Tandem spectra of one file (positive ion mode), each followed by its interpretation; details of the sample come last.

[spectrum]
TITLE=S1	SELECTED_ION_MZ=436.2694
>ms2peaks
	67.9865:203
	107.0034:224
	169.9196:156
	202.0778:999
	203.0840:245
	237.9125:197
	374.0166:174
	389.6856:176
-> Best ion formula, uncertain: C24H38NO6+. This scan alone may not settle the call. Eluted at 19.9 min. Collision energy 23.

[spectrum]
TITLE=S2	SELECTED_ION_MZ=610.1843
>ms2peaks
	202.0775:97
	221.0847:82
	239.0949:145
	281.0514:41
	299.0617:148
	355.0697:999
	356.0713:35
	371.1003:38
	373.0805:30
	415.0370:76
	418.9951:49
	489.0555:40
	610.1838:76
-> Reads as siloxane background ion. (p = 0.95). Eluted at 19.9 min. Collision energy 23.

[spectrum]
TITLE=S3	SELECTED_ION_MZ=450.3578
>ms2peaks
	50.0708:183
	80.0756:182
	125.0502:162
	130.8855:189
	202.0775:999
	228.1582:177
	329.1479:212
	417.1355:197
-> Best ion formula, uncertain: C27H48NO4+. Eluted at 20.0 min. Collision energy 23.

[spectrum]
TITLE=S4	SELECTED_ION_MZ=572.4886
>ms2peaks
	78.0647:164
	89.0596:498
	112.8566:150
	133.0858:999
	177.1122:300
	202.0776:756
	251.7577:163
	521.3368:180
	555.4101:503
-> Best ion formula, uncertain: C33H66NO6+. This scan alone may not settle the call. The spectrum may be mixed. Eluted at 19.8 min. Collision energy 23.

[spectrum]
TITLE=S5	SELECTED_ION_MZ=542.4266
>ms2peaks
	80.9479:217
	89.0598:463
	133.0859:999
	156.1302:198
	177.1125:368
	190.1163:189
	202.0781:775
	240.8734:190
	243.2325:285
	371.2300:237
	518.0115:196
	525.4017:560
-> Tentatively CCCCCCCCCCCOCCOCCOCCOCCOCCOCCOCCOCCO or a related isomer (C27H56O9, [M+NH4]+). Eluted at 19.9 min. Collision energy 23.

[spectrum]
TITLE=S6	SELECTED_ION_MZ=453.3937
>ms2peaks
	51.9597:28
	71.0854:40 "C5H11+"
	81.0698:62 "C6H9+"
	85.1010:47 "C6H13+"
	95.0858:38 "C7H11+"
	127.1119:39 "C8H15O+"
	155.1428:54 "C10H19O+"
	183.1747:38 "C12H23O+"
	202.0776:185
	211.2064:30 "C14H27O+"
	224.9470:36
	319.7646:28
	374.9581:31
	387.7559:29
	453.3936:999 "C28H53O4+ precursor"
-> Best ion formula, uncertain: C28H53O4+. Possibly formed in the source. (p = 0.68) The spectrum may be mixed. Eluted at 19.9 min. Collision energy 23.

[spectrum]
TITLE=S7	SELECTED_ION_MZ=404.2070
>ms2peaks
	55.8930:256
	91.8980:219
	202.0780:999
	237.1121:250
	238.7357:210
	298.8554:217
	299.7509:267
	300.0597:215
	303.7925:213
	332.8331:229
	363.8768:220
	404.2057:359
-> Best ion formula, uncertain: C22H30NO6+. This scan alone may not settle the call. Much of the strong signal is not assigned to this ion. Eluted at 19.8 min. Collision energy 23.

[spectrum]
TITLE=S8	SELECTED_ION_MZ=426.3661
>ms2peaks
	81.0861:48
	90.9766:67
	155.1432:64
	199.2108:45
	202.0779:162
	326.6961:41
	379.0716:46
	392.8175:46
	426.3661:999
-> Composition C26H49O4+; not identified further. What was isolated is the M+1 isotope of that ion. Eluted at 19.9 min. Collision energy 23.

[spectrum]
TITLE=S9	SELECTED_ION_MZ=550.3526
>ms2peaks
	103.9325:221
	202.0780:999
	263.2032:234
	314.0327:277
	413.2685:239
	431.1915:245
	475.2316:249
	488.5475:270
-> Tentative formulas, best first: C34H48NO5+ (score 0.20, explains 33%). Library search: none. Eluted at 20.0 min. Collision energy 23.

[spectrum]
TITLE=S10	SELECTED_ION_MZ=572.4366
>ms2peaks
	88.9901:167
	89.0598:793 "C4H9O2+"
	98.1184:180
	109.9125:201
	120.9790:188
	133.0860:787 "C6H13O3+"
	177.1120:454 "C8H17O4+"
	202.0777:999
	212.8784:188
	229.2164:256 "C14H29O2+"
	273.2431:202 "C16H33O3+"
	300.1840:185
	530.2481:204
	555.4100:546 "C28H59O10+ (loss of NH3)"
	555.5214:192
	572.4360:200 "C28H62NO10+ precursor"
-> Composition C28H62NO10+; not identified further. Likely class: Organooxygen compounds. (p = 0.97). Eluted at 19.9 min. Collision energy 23.

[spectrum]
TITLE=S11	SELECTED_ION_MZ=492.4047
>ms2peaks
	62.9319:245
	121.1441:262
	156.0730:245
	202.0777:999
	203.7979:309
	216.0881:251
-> Best ion formula, uncertain: C30H54NO4+. This scan alone may not settle the call. Eluted at 19.8 min. Collision energy 23.

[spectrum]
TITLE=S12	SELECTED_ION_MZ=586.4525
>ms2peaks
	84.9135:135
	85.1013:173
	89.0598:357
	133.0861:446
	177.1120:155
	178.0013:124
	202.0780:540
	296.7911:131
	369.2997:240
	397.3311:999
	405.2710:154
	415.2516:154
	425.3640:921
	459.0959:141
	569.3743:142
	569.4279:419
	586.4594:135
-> Best ion formula, uncertain: C29H64NO10+. The spectrum may be mixed. Eluted at 19.8 min. Collision energy 23.

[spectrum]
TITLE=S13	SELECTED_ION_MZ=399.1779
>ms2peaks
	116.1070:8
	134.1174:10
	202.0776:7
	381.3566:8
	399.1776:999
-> Best ion formula, uncertain: C21H28NaO6+. Another ion of the same compound would help confirm this. Eluted at 19.8 min. Collision energy 23.

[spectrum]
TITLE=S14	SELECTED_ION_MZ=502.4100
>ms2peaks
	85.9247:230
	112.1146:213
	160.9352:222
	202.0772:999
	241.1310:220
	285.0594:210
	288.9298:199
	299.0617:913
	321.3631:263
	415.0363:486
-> Reads as siloxane background ion. This scan alone may not settle the call. (p = 0.93) The spectrum may be mixed. Eluted at 19.9 min. Collision energy 23.

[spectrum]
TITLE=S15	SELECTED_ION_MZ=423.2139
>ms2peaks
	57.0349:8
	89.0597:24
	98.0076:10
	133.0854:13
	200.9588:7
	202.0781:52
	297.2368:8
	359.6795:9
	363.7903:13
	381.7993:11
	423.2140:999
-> Tentative formulas, best first: C19H36O8P+ (score 0.33, explains 50%). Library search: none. Eluted at 19.9 min. Collision energy 23.

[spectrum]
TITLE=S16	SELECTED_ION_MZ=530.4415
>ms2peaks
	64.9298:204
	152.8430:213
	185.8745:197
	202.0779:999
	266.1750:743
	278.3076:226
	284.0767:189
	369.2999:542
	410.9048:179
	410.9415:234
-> Best ion formula, uncertain: C30H60NO6+. This scan alone may not settle the call. Eluted at 19.8 min. Collision energy 23.

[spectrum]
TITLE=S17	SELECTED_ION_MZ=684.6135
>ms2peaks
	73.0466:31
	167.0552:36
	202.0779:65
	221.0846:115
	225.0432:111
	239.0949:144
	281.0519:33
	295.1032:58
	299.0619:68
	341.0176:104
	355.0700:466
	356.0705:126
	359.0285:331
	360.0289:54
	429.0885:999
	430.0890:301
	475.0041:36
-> Reads as siloxane background ion. (p = 0.95) The spectrum may be mixed. Eluted at 20.0 min. Collision energy 23.

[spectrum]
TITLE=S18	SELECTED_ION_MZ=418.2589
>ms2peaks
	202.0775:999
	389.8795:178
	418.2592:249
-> Best ion formula, uncertain: C24H36NO5+. Another ion of the same compound would help confirm this. (p = 0.68). Eluted at 20.0 min. Collision energy 23.

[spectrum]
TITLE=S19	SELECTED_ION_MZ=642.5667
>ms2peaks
	88.0645:168
	102.1279:731
	191.1067:379 "C12H15O2+"
	202.0776:999
	296.7722:159
	314.8374:161
	323.1653:170
	348.0674:176
	369.2986:194
	397.3314:234 "C24H45O4+"
	425.3616:350 "C26H49O4+"
	453.3937:622 "C28H53O4+"
	481.4258:704 "C30H57O4+"
	614.7008:188
-> Composition C38H76NO6+; not identified further. Likely class: Glycerolipids. (p = 1.00). Eluted at 19.9 min. Collision energy 23.

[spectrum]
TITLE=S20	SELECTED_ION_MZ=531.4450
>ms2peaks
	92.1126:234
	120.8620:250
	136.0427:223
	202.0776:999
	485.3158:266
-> Best ion formula, uncertain: C30H60NO6+. What was isolated is the M+1 isotope of that ion. Eluted at 19.8 min. Collision energy 23.

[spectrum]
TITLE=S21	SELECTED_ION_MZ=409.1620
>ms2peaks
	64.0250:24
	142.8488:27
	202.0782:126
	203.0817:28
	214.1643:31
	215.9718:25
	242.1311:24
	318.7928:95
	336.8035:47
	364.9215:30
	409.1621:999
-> Best ion formula, uncertain: C22H26NaO6+. Another ion of the same compound would help confirm this. Eluted at 19.8 min. Collision energy 23.

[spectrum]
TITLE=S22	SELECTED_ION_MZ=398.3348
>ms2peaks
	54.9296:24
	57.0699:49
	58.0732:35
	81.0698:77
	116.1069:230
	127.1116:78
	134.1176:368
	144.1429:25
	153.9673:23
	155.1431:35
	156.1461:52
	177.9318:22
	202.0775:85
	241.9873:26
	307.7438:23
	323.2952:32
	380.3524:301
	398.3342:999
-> Composition C24H45O4+; not identified further. What was isolated is the M+1 isotope of that ion. Eluted at 20.0 min. Collision energy 23.

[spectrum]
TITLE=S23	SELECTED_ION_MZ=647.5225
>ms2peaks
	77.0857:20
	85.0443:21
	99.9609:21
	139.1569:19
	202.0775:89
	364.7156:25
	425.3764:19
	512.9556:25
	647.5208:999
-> Best ion formula, uncertain: C38H72NaO6+. Another ion of the same compound would help confirm this. Eluted at 19.9 min. Collision energy 23.

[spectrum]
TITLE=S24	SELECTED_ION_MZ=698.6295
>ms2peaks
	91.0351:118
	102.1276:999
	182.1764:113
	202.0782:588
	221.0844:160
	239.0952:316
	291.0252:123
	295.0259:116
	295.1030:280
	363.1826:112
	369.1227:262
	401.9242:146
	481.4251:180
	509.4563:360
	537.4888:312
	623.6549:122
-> Composition C42H84NO6+; not identified further. Eluted at 20.0 min. Collision energy 23.

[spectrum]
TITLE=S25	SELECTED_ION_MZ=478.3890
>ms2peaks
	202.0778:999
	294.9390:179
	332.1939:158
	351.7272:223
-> Best ion formula, uncertain: C29H52NO4+. The spectrum may be mixed. Eluted at 19.9 min. Collision energy 23.

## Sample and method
Sample origin: Homo sapiens
Mass spectrometer: Thermo Orbitrap Exploris 240
Study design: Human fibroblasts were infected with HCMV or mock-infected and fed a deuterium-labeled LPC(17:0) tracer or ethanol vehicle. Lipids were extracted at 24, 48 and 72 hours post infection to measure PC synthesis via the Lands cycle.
Time: 24 hours post infection
Strain: HFF-hTERT fibroblasts
Treatment: HCMV infection (TB40/E-GFP)
Material: cultured fibroblast cells
Project: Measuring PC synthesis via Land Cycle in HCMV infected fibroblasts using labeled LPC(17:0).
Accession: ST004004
